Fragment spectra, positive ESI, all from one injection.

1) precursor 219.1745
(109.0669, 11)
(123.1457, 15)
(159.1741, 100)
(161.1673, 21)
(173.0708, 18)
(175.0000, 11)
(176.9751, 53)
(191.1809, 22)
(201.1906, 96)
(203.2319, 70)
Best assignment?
Ion formula probably C15H23O+. RT 871 s.

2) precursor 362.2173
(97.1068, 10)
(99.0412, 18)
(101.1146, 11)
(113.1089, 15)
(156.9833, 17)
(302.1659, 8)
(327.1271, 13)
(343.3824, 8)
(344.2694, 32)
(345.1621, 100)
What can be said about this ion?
Ion formula C17H32NO7+; adduct and structure open. A better scan would help confirm this. RT 879 s.

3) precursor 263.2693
(104.9924, 10)
(132.1385, 100) "C7H18NO+"
(245.1539, 6)
Identity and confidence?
Ion formula probably C14H35N2O2+. RT 880 s.

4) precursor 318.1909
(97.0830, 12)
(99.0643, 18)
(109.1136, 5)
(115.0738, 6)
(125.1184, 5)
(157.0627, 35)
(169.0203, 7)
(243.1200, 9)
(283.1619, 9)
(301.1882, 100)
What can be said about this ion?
Ion formula C15H28NO6+; adduct and structure open. A better scan would help confirm this. RT 906 s.

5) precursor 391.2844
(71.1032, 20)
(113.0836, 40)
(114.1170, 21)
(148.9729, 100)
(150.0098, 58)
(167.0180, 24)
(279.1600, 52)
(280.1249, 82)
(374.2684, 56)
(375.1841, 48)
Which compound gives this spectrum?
Ion formula probably C24H39O4+. Some main peaks are unassigned, so the spectrum may be mixed. RT 910 s.

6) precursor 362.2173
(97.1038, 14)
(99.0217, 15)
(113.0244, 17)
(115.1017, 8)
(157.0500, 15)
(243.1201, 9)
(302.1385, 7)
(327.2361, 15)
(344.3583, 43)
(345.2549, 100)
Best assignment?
Ion formula C17H32NO7+; adduct and structure open. A better scan would help confirm this. RT 918 s.

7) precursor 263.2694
(104.9923, 10)
(132.1385, 100) "C7H18NO+"
(245.1539, 5)
Best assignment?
Ion formula probably C14H35N2O2+. RT 922 s.

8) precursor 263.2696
(104.9924, 8)
(132.1386, 100) "C7H18NO+"
(245.1541, 5)
Which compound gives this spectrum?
Ion formula probably C14H35N2O2+. RT 947 s.

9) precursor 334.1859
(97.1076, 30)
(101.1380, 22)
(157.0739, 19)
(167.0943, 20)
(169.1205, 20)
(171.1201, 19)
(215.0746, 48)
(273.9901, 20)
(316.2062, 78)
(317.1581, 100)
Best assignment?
No annotation. RT 957 s.

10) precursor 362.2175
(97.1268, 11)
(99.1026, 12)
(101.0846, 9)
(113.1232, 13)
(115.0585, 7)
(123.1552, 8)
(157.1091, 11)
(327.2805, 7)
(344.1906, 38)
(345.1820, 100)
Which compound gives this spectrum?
Ion formula C17H32NO7+; adduct and structure open. A better scan would help confirm this. RT 962 s.

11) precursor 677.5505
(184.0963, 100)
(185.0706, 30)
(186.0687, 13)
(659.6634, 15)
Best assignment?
A weak lead: SM 32:1;O2, C37H75N2O6P, [M+H]+. What was isolated is the M+2 isotope of that ion. RT 965 s.

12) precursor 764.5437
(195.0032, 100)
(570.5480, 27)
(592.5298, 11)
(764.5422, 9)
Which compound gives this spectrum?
Ion formula probably C40H79NO10P+. A better scan would help confirm this. Some main peaks are unassigned, so the spectrum may be mixed. RT 965 s.

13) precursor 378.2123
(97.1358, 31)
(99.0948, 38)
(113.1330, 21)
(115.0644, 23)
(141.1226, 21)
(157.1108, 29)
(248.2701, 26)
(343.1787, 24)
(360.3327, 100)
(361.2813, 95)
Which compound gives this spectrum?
Ion formula probably C17H32NO8+. A better scan would help confirm this. RT 969 s.

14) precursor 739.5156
(162.9560, 100) "C2H5KO4P+"
(184.0737, 13)
(444.2200, 5)
(500.4830, 5) "C34H62NO+"
(556.4496, 8)
(680.4431, 37) "C36H68KNO6P+ (C3H9N lost)"
(739.5210, 5) "precursor"
What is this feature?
Probably SM 34:2;O2, C39H77N2O6P, as [M+K]+. A better scan would help confirm this. RT 982 s.

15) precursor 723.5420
(146.9822, 8) "C2H5NaO4P+"
(540.4764, 95)
(664.4688, 100) "C36H68NNaO6P+ (C3H9N lost)"
(723.5436, 23) "precursor"
Best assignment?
A weak lead: SM 34:2;O2, C39H77N2O6P, [M+Na]+. RT 991 s.

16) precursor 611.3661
(443.1780, 16) "C28H28O3P+"
(499.2408, 100) "C32H36O3P+"
(555.3037, 18) "C36H44O3P+ (C4H8 lost)"
Identity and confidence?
Ion formula probably C40H52O3P+. Class: Benzene and substituted derivatives. RT 994 s.
Ranked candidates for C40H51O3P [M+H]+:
CC(C)(C)c1ccc(OP(Oc2ccc(-c3ccccc3)cc2)Oc2ccc(C(C)(C)C)cc2C(C)(C)C)c(C(C)(C)C)c1 (in silico) 0.10
none of these 0.90

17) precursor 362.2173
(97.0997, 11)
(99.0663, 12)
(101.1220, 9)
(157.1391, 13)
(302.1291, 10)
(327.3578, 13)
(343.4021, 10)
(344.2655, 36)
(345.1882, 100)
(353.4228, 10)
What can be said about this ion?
Ion formula C17H32NO7+; adduct and structure open. A better scan would help confirm this. RT 998 s.

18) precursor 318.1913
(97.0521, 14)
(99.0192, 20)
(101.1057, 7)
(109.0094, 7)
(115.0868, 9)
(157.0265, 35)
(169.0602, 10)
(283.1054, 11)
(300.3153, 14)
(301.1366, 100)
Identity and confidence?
Ion formula C15H28NO6+; adduct and structure open. A better scan would help confirm this. Some main peaks are unassigned, so the spectrum may be mixed. RT 1000 s.

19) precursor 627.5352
(91.0542, 18) "C7H7+"
(93.0698, 11) "C7H9+"
(95.0855, 28) "C7H11+"
(105.0699, 15) "C8H9+"
(109.1013, 18) "C8H13+"
(119.0857, 22) "C9H11+"
(133.1015, 16) "C10H13+"
(203.1800, 19) "C15H23+"
(341.3060, 100) "C21H41O3+"
(627.5359, 37) "precursor"
Annotation?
Ion formula probably C41H71O4+. RT 1013 s.

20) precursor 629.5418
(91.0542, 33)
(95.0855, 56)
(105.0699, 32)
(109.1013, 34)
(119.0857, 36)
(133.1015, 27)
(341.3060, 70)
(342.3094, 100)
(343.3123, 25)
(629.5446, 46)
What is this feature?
Ion formula probably C41H71O4+. Class: Glycerolipids. What was isolated is the M+2 isotope of that ion. RT 1023 s.

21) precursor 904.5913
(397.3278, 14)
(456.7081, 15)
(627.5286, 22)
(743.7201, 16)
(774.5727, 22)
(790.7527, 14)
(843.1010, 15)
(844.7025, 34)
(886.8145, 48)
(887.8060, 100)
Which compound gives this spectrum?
Ion formula probably C47H87NO13P+. RT 1028 s.

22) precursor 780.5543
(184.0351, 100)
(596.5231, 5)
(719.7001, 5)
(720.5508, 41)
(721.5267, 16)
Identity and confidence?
Ion formula probably C44H79NO8P+. RT 1028 s.

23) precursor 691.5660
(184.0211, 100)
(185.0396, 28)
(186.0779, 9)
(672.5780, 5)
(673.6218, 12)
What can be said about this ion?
Reads as inorganic or metal-containing ion. A better scan would help confirm this. RT 1028 s.

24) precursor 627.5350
(91.0541, 19) "C7H7+"
(95.0854, 32) "C7H11+"
(105.0698, 18) "C8H9+"
(109.1012, 19) "C8H13+"
(119.0856, 26) "C9H11+"
(133.1013, 17) "C10H13+"
(203.1796, 20) "C15H23+"
(341.3057, 100) "C21H41O3+"
(395.3157, 11) "C24H43O4+"
(627.5353, 41) "precursor"
What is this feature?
Ion formula probably C41H71O4+. RT 1033 s.

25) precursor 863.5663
(583.3344, 6)
(603.5093, 44) "C35H72O5P+"
(733.6717, 7)
(778.5367, 100)
(803.5796, 20)
(804.6489, 15)
(807.3011, 9)
(828.6594, 6)
(845.6434, 20)
(846.7097, 15)
Annotation?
A weak lead: PI 36:2, C45H83O13P, [M+H]+. A better scan would help confirm this. RT 1039 s.

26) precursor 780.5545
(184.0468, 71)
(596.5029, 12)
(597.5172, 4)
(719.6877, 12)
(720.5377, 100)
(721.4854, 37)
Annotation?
Ion formula C44H79NO8P+; adduct and structure open. A better scan would help confirm this. RT 1057 s.

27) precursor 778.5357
(146.9821, 56) "C2H5NaO4P+"
(573.4887, 31) "C37H65O4+"
(595.4712, 100)
(719.4636, 47) "C39H69NaO8P+ (C3H9N lost)"
(778.5369, 24) "precursor"
Which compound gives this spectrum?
Ion formula probably C42H78NNaO8P+. Class: Glycerophospholipids. RT 1057 s.

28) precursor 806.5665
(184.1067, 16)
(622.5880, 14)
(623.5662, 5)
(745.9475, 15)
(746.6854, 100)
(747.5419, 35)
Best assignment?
Ion formula probably C46H81NO8P+. A better scan would help confirm this. Some main peaks are unassigned, so the spectrum may be mixed. RT 1060 s.

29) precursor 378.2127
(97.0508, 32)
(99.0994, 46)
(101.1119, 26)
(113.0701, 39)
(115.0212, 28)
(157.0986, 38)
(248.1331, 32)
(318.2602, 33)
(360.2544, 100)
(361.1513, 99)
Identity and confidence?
Ion formula probably C17H32NO8+. A better scan would help confirm this. RT 1067 s.

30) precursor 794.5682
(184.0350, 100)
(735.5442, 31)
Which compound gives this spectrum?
Ion formula probably C45H81NO8P+. A better scan would help confirm this. RT 1072 s.

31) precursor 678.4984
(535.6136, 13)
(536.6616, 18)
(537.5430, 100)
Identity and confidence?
Reads as inorganic or metal-containing ion. A better scan would help confirm this. RT 1085 s.

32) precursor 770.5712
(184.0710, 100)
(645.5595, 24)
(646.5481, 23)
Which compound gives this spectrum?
Ion formula probably C43H81NO8P+. RT 1088 s.

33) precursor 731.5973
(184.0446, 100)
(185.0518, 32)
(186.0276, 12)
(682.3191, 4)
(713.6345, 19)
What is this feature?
A weak lead: SM 36:2;O2, C41H81N2O6P, [M+H]+. What was isolated is the M+2 isotope of that ion. RT 1115 s.

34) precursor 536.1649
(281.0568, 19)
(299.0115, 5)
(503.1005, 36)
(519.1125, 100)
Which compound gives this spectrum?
Reads as siloxane background ion. A better scan would help confirm this. RT 1121 s.

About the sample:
Organism or sample type: Homo sapiens
Mass spectrometer: LTQ Velos ETD
Clinical group: reference population, no known metabolic disease
Material: blood plasma
Method: LC-MS/MS lipidomics positive mode
Study: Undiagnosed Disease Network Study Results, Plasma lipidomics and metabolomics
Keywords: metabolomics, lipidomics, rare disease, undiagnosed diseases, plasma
